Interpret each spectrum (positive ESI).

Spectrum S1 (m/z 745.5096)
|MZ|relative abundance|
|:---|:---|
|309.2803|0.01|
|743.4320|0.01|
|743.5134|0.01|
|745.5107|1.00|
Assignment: The ion is C38H74NaO12+. This ion alone may not settle the call. Eluted at 8.4 min.

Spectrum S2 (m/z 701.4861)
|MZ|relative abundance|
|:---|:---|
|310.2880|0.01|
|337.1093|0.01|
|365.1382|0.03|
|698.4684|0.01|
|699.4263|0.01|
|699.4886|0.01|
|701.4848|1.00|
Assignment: Best ion formula, uncertain: C36H70NaO11+. This scan alone may not settle the call. Eluted at 8.4 min.

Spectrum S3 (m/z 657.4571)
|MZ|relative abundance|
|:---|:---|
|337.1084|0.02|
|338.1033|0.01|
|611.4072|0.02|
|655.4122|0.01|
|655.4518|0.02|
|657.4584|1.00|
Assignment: The ion is C34H66NaO10+. This ion alone may not settle the call. Eluted at 8.5 min.

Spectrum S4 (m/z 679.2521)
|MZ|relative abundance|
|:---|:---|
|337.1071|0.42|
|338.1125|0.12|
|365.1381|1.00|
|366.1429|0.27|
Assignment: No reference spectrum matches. Formula candidates: C40H39O10+, score 0.13. Eluted at 8.5 min.

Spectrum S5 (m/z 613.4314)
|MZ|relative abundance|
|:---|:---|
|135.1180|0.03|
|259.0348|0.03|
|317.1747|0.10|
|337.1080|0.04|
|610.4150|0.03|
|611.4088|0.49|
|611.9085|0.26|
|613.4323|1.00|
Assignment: Best ion formula, uncertain: C32H62NaO9+. This ion alone may not settle the call. Eluted at 8.5 min.

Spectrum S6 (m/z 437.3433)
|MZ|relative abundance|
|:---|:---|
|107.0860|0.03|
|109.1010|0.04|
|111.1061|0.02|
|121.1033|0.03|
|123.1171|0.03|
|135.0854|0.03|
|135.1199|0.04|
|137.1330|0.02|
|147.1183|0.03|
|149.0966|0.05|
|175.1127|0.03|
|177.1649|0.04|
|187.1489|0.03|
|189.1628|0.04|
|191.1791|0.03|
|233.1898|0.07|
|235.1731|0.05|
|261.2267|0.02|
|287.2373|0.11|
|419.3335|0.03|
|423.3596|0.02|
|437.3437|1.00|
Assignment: The ion is C30H45O2+. Likely class: Prenol lipids. This scan alone may not settle the call. Eluted at 8.9 min.
Peak formulas, by exact mass: m/z 107.0860 C8H11+; m/z 109.1010 C8H13+; m/z 123.1171 C9H15+; m/z 137.1330 C10H17+; m/z 147.1183 C11H15+; m/z 149.0966 C10H13O+; m/z 175.1127 C12H15O+; m/z 177.1649 C13H21+; m/z 187.1489 C14H19+; m/z 189.1628 C14H21+; m/z 191.1791 C14H23+; m/z 233.1898 C16H25O+; m/z 287.2373 C20H31O+ (C10H14O lost); m/z 419.3335 C30H43O+ (H2O lost); m/z 437.3437 C30H45O2+ precursor
Candidates for C30H44O2 [M+H]+, with the chance of each: CC1CCC2(C)CCC3(C)C(=CC(=O)C4C5(C)C=CC(=O)C(C)(C)C5CCC43C)C2C1C (in silico) 0.05; CC1(C)CCC2(C)CCC3(C)C(=CC(=O)C4C5(C)C=CC(=O)C(C)(C)C5CCC43C)C2C1 (in silico) 0.05; not listed 0.90

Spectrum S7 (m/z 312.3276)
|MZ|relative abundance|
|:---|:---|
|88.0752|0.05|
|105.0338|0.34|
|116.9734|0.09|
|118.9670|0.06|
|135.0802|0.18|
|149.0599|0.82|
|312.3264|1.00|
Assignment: The ion is C20H42NO+. This scan alone may not settle the call. Eluted at 8.9 min.

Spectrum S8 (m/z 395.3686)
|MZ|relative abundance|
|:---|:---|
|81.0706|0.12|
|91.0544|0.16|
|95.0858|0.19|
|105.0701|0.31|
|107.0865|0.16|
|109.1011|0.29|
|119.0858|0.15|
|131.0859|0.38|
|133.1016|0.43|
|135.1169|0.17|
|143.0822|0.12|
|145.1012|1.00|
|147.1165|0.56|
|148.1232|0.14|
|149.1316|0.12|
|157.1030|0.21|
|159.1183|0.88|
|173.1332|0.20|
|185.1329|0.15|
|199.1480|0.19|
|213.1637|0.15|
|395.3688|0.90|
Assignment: Likely formula C29H50O2 ([M+H-2H2O]+, ion C29H47+). Likely class: Steroids and steroid derivatives. Eluted at 9.2 min.
Peak formulas, by exact mass: m/z 81.0706 C6H9+; m/z 91.0544 C7H7+; m/z 95.0858 C7H11+; m/z 105.0701 C8H9+; m/z 107.0865 C8H11+; m/z 109.1011 C8H13+; m/z 119.0858 C9H11+; m/z 131.0859 C10H11+; m/z 133.1016 C10H13+; m/z 135.1169 C10H15+; m/z 145.1012 C11H13+; m/z 147.1165 C11H15+; m/z 149.1316 C11H17+; m/z 157.1030 C12H13+; m/z 159.1183 C12H15+; m/z 173.1332 C13H17+; m/z 185.1329 C14H17+; m/z 199.1480 C15H19+ (C14H28 lost); m/z 213.1637 C16H21+ (C13H26 lost); m/z 395.3688 C29H47+ precursor

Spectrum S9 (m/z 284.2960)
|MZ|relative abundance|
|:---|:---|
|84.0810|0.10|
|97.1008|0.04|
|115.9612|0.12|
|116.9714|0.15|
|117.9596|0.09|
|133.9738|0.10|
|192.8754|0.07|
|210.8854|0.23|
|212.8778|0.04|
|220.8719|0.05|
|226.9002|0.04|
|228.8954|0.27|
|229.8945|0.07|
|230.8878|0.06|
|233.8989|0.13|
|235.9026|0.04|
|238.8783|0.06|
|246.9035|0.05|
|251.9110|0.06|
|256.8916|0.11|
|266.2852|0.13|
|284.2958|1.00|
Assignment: The ion is C18H38NO+. May be an in-source fragment. Eluted at 9.3 min.

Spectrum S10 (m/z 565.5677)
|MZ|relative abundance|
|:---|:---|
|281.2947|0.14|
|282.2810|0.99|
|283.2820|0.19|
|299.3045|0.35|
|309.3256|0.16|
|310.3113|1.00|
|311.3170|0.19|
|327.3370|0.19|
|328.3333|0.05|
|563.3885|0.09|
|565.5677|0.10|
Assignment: Likely N-[2-(hexadecanoylamino)ethyl]octadecanamide, CCCCCCCCCCCCCCCCCC(=O)NCCNC(=O)CCCCCCCCCCCCCCC or a close isomer (C36H72N2O2, [M+H]+). Likely class: Fatty Acyls. Eluted at 9.3 min.
Peak formulas, by exact mass: m/z 281.2947 C18H37N2+; m/z 282.2810 C18H36NO+; m/z 299.3045 C18H39N2O+; m/z 309.3256 C20H41N2+; m/z 310.3113 C20H40NO+; m/z 327.3370 C20H43N2O+; m/z 565.5677 C36H73N2O2+ precursor
Candidates for C36H72N2O2 [M+H]+, with the chance of each: N-[2-(hexadecanoylamino)ethyl]octadecanamide, CCCCCCCCCCCCCCCCCC(=O)NCCNC(=O)CCCCCCCCCCCCCCC 0.73; not listed 0.27

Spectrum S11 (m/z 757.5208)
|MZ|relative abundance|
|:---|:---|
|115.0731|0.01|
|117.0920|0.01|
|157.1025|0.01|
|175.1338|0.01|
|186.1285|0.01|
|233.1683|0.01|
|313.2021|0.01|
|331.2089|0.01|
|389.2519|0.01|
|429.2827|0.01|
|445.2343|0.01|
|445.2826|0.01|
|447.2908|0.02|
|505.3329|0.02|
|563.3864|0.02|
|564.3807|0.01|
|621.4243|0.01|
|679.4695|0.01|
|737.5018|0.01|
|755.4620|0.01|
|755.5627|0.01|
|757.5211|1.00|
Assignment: Best ion formula, uncertain: C42H75N2NaO6P+. This ion alone may not settle the call. Eluted at 9.4 min.
Peak formulas, by exact mass: m/z 117.0920 C6H13O2+; m/z 157.1025 C12H13+; m/z 175.1338 C9H19O3+; m/z 186.1285 C13H16N+; m/z 429.2827 C20H43N2NaO4P+; m/z 757.5211 C42H75N2NaO6P+ precursor

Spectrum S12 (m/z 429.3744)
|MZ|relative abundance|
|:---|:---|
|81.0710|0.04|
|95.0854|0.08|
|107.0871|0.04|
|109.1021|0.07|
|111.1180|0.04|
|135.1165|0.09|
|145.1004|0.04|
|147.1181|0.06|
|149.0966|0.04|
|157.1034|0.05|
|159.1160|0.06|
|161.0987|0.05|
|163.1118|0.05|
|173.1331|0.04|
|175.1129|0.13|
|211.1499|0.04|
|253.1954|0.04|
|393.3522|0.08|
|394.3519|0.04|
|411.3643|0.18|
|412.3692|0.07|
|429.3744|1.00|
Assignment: [M+H]+ of C29H48O2; a weak lead is CCC(CCC(C)C1CCC2C3C(=O)C=C4CC(O)CCC4(C)C3CCC12C)C(C)C or something close to it. Likely class: Steroids and steroid derivatives. Eluted at 9.4 min.
Peak formulas, by exact mass: m/z 81.0710 C6H9+; m/z 95.0854 C7H11+; m/z 107.0871 C8H11+; m/z 109.1021 C8H13+; m/z 111.1180 C8H15+; m/z 135.1165 C10H15+; m/z 145.1004 C11H13+; m/z 147.1181 C11H15+; m/z 149.0966 C10H13O+; m/z 157.1034 C12H13+; m/z 159.1160 C12H15+; m/z 163.1118 C11H15O+; m/z 173.1331 C13H17+; m/z 175.1129 C12H15O+; m/z 211.1499 C16H19+; m/z 393.3522 C29H45+ (2 H2O lost); m/z 411.3643 C29H47O+ (H2O lost); m/z 429.3744 C29H49O2+ precursor
Candidates for C29H48O2 [M+H]+, with the chance of each: CCC(CCC(C)C1CCC2C3C(=O)C=C4CC(O)CCC4(C)C3CCC12C)C(C)C 0.35; CCC(CCC(C)C1CCC2C3C(C=O)=C4CC(O)CCC4(C)C3CCC12C)C(C)C 0.07; Stigmastane-3,6-dione, CCC(CCC(C)C1CCC2C3CC(=O)C4CC(=O)CCC4(C)C3CCC12C)C(C)C 0.05; not listed 0.53

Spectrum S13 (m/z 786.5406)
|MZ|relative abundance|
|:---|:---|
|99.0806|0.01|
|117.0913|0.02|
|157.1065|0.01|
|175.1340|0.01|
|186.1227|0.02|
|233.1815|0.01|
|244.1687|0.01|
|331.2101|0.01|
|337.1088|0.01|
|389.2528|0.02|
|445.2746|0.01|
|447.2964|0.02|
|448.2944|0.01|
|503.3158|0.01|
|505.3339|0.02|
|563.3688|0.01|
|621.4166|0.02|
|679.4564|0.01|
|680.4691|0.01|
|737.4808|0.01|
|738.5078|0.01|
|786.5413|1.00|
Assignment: Best ion formula, uncertain: C44H78NNaO7P+. This ion alone may not settle the call. Eluted at 9.6 min.

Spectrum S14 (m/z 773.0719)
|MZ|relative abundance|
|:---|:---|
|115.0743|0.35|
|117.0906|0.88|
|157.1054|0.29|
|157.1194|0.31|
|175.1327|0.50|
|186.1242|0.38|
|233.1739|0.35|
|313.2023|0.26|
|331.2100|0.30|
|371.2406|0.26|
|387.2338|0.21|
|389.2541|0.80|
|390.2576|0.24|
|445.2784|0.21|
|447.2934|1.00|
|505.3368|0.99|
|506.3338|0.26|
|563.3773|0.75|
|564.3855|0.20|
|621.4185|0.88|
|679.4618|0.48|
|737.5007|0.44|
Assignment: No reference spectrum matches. No confident formula. Eluted at 9.6 min.

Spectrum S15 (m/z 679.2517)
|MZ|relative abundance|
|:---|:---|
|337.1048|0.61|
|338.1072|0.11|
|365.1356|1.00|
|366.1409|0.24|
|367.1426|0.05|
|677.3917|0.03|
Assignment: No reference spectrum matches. Formula candidates: C40H39O10+, score 0.15. Eluted at 9.7 min.

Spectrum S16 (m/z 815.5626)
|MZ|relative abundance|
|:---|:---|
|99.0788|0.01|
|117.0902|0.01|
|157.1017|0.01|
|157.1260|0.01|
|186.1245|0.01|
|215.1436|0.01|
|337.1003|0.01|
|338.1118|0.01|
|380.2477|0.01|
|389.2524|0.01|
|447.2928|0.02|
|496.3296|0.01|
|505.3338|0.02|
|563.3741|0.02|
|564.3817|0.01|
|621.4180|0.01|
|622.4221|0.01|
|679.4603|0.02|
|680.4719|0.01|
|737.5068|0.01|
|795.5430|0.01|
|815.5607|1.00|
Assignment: Best ion formula, uncertain: C46H81NaO8P+. This ion alone may not settle the call. Eluted at 9.8 min.
Peak formulas, by exact mass: m/z 99.0788 C6H11O+; m/z 117.0902 C6H13O2+; m/z 157.1017 C12H13+; m/z 215.1436 C15H19O+; m/z 737.5068 C40H75NaO8P+ (C6H6 lost); m/z 815.5607 C46H81NaO8P+ precursor

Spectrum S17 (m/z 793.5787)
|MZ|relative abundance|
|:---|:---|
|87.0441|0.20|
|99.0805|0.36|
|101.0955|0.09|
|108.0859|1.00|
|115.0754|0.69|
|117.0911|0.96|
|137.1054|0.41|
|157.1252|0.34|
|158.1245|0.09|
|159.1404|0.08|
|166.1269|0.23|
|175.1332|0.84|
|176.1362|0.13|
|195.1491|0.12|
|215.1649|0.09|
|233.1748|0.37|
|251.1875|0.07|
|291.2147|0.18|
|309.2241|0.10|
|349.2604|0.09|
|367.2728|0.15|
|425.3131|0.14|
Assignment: Best ion formula, uncertain: C46H82O8P+. This ion alone may not settle the call. Eluted at 9.8 min.
Peak formulas, by exact mass: m/z 87.0441 C4H7O2+; m/z 99.0805 C6H11O+; m/z 101.0955 C6H13O+; m/z 115.0754 C6H11O2+; m/z 117.0911 C6H13O2+; m/z 175.1332 C9H19O3+; m/z 215.1649 C12H23O3+; m/z 233.1748 C12H25O4+; m/z 251.1875 C12H27O5+

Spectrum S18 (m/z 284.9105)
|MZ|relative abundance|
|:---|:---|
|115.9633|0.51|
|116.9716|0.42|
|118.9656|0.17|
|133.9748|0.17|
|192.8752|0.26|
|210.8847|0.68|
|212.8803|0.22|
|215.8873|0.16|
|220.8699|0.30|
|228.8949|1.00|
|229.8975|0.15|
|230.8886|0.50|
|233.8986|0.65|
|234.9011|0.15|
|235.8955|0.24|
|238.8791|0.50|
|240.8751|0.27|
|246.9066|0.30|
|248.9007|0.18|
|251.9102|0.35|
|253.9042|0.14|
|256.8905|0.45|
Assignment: Likely inorganic or metal-containing ion. Eluted at 10.2 min.

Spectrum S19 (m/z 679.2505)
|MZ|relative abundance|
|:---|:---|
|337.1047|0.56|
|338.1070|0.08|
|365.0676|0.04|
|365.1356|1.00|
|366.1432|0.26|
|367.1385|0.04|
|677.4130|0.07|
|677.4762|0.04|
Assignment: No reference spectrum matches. Formula candidates: C29H43O18+, score 0.08. Eluted at 10.3 min.

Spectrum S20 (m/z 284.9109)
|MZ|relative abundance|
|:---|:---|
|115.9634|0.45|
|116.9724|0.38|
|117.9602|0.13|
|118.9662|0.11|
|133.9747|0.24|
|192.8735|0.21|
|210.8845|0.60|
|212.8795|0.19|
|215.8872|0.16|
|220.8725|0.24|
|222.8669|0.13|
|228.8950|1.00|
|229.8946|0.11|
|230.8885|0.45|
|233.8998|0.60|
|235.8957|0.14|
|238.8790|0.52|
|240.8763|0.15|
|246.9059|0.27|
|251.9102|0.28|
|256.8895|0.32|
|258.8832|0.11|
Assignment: Likely inorganic or metal-containing ion. Eluted at 10.7 min.

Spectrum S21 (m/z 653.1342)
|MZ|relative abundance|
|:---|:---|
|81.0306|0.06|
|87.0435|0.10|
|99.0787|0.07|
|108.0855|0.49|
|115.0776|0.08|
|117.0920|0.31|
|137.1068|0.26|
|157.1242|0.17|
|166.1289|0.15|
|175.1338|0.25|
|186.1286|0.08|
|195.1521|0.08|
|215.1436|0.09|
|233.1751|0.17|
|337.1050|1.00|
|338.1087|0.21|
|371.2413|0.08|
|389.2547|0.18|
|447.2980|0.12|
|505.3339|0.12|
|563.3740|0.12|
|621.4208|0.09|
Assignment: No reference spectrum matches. No confident formula. Small ions: 157.1242 C9H17O2+, 87.0435 C4H7O2+. Eluted at 11.2 min.

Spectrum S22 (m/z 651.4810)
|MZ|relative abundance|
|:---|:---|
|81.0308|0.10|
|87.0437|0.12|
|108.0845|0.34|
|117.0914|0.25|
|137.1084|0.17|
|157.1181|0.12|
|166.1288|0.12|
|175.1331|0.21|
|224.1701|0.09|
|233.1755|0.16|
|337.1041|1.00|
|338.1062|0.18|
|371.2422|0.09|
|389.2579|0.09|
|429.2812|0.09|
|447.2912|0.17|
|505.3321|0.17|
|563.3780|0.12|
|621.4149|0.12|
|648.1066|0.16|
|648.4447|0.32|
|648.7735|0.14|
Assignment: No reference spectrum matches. No confident formula. Small ions: 137.1084 C8H13N2+, 87.0437 C4H7O2+. Eluted at 11.2 min.

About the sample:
Organism: Homo sapiens
Instrument: maXis
Preparation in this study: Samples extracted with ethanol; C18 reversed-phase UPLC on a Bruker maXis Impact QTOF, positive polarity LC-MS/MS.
Material: skin swab
Clinical group: healthy late preterm infant
Method: C18 RP-UPLC maXis Impact positive mode
MassIVE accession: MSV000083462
